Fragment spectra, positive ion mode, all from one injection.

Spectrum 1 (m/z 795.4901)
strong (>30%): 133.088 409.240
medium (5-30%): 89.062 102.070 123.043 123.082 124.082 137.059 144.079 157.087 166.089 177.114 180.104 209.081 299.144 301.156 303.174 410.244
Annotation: By mass alone: 123.082 C8H11O+. Eluted at 362 s.

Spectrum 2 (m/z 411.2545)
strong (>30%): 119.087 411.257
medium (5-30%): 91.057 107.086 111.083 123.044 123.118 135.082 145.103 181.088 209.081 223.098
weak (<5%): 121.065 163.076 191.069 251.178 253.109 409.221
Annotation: By mass alone: 135.082 C9H11O+, 123.118 C9H15+, 107.086 C8H11+. Eluted at 373 s.

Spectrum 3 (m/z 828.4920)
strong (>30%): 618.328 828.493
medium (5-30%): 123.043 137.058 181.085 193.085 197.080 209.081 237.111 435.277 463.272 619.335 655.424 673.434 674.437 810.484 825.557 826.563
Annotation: Neutral losses: H2O to 810.484. Eluted at 435 s.

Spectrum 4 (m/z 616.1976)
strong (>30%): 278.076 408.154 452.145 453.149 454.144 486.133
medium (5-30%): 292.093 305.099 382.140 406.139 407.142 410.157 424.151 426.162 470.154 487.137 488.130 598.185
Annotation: Formula candidates: C37H30NO8+, score 0.71. Assuming C37H30NO8+: main product ions: 488.130 C34H18NO3+, 486.133 C31H20NO5+, 454.144 C31H20NO3+, 452.145 C35H18N+. Neutral losses: H2O to 598.185, C6H10O5 to 454.144. Eluted at 417 s.

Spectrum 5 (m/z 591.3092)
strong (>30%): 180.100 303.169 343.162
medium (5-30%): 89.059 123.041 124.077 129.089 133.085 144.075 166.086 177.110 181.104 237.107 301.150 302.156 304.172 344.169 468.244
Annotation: By mass alone: 124.077 C7H10NO+, 89.059 C4H9O2+. Commonly read as 89.059 (polyethylene glycol unit), though other structures fit. Eluted at 355 s.

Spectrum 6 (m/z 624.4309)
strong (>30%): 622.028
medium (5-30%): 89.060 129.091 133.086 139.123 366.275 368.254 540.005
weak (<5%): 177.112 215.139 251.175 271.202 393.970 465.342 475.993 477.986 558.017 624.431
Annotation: By mass alone: 139.123 C8H15N2+, 89.060 C4H9O2+. Eluted at 358 s.

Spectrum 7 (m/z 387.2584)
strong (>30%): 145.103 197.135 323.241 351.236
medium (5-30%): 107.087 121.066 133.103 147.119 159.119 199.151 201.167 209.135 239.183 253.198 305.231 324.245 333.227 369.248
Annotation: Neutral losses: H2O to 369.248, 2 H2O to 351.236, 3 H2O to 333.227, CH2O2 + H2O to 323.241. By mass alone: 121.066 C8H9O+. Eluted at 361 s.

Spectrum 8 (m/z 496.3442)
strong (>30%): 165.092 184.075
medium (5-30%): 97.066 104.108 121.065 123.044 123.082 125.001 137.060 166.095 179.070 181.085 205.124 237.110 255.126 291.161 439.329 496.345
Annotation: Composition C24H51NO7P+; not identified further. Likely class: Glycerophospholipids. A better scan would help confirm this. Eluted at 420 s.

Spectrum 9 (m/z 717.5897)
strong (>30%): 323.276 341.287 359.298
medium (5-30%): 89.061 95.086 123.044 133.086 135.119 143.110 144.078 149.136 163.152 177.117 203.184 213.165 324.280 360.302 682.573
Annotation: The ion at 359.298 would be the monomer if this is a proton-bound dimer. By mass alone: 95.086 C7H11+, 89.061 C4H9O2+. Eluted at 369 s.

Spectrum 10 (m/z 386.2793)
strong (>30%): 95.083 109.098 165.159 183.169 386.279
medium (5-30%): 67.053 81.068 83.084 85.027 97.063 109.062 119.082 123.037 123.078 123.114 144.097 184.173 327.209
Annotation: Unknown. Eluted at 352 s.

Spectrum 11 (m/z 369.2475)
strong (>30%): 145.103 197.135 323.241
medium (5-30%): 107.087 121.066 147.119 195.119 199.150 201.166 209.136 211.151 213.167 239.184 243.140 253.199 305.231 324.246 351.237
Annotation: Neutral losses: H2O to 351.237, CH2O2 to 323.241, CH2O2 + H2O to 305.231. By mass alone: 121.066 C8H9O+. Eluted at 360 s.

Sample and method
Sample origin: Homo sapiens
Acquired on: maXis
Extract: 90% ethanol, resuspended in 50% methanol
Material: feces (swab extract)
Method: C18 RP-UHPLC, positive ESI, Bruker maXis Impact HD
Dataset: feeding study
